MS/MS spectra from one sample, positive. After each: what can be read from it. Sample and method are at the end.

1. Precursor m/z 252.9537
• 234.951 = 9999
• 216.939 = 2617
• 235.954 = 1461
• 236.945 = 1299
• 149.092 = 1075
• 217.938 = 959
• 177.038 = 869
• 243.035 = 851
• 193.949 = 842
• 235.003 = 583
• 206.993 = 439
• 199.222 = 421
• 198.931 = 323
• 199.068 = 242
Likely inorganic or metal-containing ion. (p = 0.80). RT 1.8 min.

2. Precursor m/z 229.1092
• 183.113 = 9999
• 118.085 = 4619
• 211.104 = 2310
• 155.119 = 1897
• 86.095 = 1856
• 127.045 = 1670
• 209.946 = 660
By mass alone: 86.095 C5H12N+. Often a marker: 86.095 (leucine or isoleucine immonium); isomers are possible. RT 1.4 min.

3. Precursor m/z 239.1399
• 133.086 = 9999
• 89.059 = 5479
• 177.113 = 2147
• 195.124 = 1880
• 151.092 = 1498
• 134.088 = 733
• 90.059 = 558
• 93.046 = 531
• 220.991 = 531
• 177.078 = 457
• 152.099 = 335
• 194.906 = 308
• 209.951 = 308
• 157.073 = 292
By mass alone: 89.059 C4H9O2+. Often a marker: 89.059 (polyethylene glycol unit); isomers are possible. Formula candidates: C12H19N2O3+ (64% of fragment height); C10H24O4P+ (53% of fragment height). Top candidate: [M+H]+ of C12H18N2O3. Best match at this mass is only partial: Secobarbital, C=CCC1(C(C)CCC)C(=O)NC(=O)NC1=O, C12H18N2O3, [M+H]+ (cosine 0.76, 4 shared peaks). RT 1.8 min.

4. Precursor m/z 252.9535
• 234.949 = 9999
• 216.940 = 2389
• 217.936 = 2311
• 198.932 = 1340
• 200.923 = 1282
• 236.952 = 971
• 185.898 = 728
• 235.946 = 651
Likely inorganic or metal-containing ion. (p = 0.80). RT 1.7 min.

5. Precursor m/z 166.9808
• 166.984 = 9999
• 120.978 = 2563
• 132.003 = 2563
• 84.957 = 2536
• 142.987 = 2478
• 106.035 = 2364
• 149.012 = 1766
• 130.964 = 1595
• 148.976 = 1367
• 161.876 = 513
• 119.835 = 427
Likely inorganic or metal-containing ion. A better scan would help confirm this. (p = 0.68). RT 1.6 min.

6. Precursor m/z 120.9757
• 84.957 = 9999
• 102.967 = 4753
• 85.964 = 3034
Likely inorganic or metal-containing ion. (p = 0.80). RT 1.6 min.

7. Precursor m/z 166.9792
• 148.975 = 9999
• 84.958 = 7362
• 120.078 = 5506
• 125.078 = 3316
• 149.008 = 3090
Likely inorganic or metal-containing ion. A better scan would help confirm this. (p = 0.69). RT 1.6 min.

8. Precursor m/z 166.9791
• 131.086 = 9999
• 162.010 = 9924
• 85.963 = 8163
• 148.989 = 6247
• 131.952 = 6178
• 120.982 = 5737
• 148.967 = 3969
Likely inorganic or metal-containing ion. A better scan would help confirm this. (p = 0.70). RT 1.5 min.

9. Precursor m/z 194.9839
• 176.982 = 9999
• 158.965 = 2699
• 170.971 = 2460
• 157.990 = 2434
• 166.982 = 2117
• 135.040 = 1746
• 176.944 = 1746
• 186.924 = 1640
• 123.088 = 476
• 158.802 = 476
Likely inorganic or metal-containing ion. A better scan would help confirm this. (p = 0.78). RT 1.7 min.

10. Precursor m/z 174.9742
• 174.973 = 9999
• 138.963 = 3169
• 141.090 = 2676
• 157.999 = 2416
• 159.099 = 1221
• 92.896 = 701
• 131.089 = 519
Likely inorganic or metal-containing ion. A better scan would help confirm this. (p = 0.67). RT 1.7 min.

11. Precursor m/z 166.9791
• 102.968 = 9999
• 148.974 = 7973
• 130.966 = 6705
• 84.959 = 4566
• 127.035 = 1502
Likely inorganic or metal-containing ion. A better scan would help confirm this. (p = 0.69). RT 1.4 min.

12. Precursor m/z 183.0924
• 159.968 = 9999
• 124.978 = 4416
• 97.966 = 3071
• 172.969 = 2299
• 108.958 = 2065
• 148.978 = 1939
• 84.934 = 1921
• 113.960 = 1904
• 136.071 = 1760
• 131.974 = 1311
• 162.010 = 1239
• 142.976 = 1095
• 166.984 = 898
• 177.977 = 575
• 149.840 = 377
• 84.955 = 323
Likely inorganic or metal-containing ion. A better scan would help confirm this. (p = 0.78). RT 1.6 min.

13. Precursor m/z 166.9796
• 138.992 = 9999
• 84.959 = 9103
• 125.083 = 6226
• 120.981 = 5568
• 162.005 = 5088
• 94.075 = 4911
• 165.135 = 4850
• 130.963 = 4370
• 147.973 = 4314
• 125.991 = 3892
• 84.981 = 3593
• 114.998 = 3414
Likely inorganic or metal-containing ion. A better scan would help confirm this. (p = 0.64). RT 1.3 min.

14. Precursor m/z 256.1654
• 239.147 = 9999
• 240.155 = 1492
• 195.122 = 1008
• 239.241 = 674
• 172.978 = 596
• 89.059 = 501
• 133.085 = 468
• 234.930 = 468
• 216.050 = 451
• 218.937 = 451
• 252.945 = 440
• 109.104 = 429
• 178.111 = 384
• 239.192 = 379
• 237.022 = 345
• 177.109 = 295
Ion formula probably C12H22N3O3+. Another ion of the same compound would help confirm this. Much of the strong signal is not assigned to this ion. RT 1.5 min.

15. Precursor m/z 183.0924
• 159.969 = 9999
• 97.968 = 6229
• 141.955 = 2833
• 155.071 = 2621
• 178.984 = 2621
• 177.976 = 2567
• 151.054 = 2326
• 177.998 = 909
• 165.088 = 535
Likely inorganic or metal-containing ion. (p = 0.80). RT 1.6 min.

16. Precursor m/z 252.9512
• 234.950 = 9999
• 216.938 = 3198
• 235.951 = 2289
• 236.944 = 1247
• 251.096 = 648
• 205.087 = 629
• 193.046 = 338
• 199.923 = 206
Likely inorganic or metal-containing ion. (p = 0.80). RT 1.3 min.

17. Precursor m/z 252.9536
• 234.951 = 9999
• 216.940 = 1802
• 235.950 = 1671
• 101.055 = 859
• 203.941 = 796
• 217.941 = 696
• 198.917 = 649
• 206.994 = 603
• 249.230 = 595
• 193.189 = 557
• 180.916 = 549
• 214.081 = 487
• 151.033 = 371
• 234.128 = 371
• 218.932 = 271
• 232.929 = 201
Likely inorganic or metal-containing ion. (p = 0.80). RT 1.6 min.

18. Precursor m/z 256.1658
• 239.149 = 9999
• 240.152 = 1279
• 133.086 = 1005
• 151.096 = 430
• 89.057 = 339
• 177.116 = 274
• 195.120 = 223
Ion formula probably C12H22N3O3+. Another ion of the same compound would help confirm this. Much of the strong signal is not assigned to this ion. RT 1.8 min.

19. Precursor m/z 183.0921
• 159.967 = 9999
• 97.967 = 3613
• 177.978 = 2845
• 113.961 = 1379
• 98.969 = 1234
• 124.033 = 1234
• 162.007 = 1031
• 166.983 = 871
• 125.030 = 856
Likely inorganic or metal-containing ion. A better scan would help confirm this. (p = 0.77). RT 1.3 min.

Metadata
Sample origin: Homo sapiens
Mass spectrometer: maXis
Study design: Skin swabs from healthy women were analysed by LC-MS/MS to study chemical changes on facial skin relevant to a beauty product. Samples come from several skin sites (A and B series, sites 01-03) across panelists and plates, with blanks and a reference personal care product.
Method: C18 reverse phase, ESI positive, maXis
Clinical group: healthy
Material: facial skin swab
Extract: ethanol-water 1:1
Data set: Shiseido skin samples
Repository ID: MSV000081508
